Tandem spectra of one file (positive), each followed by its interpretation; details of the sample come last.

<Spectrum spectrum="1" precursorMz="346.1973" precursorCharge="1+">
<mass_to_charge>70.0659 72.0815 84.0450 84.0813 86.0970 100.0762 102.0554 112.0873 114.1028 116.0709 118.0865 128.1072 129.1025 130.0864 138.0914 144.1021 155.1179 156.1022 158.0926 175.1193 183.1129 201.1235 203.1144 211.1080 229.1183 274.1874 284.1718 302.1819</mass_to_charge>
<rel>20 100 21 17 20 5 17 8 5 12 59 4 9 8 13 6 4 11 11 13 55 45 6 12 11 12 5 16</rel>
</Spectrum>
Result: [M+H]+ of C15H27N3O6; a weak lead is Glu-Val-Val, CC(C)C(NC(=O)C(NC(=O)C(N)CCC(=O)O)C(C)C)C(=O)O or something close to it. Eluted at 413 s.
Ranked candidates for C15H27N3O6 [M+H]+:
0.51 Glu-Val-Val, CC(C)C(NC(=O)C(NC(=O)C(N)CCC(=O)O)C(C)C)C(=O)O
0.49 none of these
Annotated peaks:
70.0659: C4H8N+
72.0815: C4H10N+
84.0450: C4H6NO+
84.0813: C5H10N+
86.0970: C5H12N+
100.0762: C5H10NO+
102.0554: C4H8NO2+
112.0873: C5H10N3+
114.1028: C5H12N3+
116.0709: C5H10NO2+
118.0865: C5H12NO2+
129.1025: C6H13N2O+
130.0864: C6H12NO2+
138.0914: C8H12NO+
144.1021: C7H14NO2+
156.1022: C8H14NO2+ (C7H14N2O4 lost)
158.0926: C6H12N3O2+ (C9H16O4 lost)
183.1129: C9H15N2O2+ (C6H13NO4 lost)
201.1235: C9H17N2O3+ (C6H11NO3 lost)
211.1080: C10H15N2O3+ (C5H13NO3 lost)
229.1183: C10H17N2O4+ (C5H11NO2 lost)

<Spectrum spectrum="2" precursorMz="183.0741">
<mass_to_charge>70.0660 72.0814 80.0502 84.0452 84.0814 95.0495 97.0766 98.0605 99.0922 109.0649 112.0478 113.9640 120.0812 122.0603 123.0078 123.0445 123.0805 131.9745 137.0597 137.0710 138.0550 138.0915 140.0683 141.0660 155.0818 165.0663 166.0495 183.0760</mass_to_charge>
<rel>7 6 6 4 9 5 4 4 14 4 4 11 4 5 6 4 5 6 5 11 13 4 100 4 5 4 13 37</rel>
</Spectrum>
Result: Ion formula probably C6H12N2NaO3+. Eluted at 416 s.
Annotated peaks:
70.0660: C4H8N+ (C2H4NNaO3 lost)
72.0814: C4H10N+ (C2H2NNaO3 lost)
80.0502: C5H6N+ (CH6NNaO3 lost)
84.0814: C5H10N+ (CH2NNaO3 lost)
95.0495: C6H7O+ (H5N2NaO2 lost)
97.0766: C5H9N2+ (CH3NaO3 lost)
99.0922: C5H11N2+ (CHNaO3 lost)
140.0683: C5H11NNaO2+ (HNCO lost)
141.0660: C6H9N2O2+ (H3NaO lost)
183.0760: precursor

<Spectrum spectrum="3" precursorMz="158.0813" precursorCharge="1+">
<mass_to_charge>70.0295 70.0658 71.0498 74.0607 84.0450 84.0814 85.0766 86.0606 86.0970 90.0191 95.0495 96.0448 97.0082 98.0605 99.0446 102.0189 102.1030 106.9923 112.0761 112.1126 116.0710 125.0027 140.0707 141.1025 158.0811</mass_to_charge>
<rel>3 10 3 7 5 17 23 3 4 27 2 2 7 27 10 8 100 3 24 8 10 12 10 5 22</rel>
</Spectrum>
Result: Composition C7H12NO3+; not identified further. Possibly formed in the source. Eluted at 417 s.

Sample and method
Sample origin: Streptomyces cattleya
Mass spectrometer: Q Exactive
Genotype: wild type
Medium: R5A
Extract: PBS
Project: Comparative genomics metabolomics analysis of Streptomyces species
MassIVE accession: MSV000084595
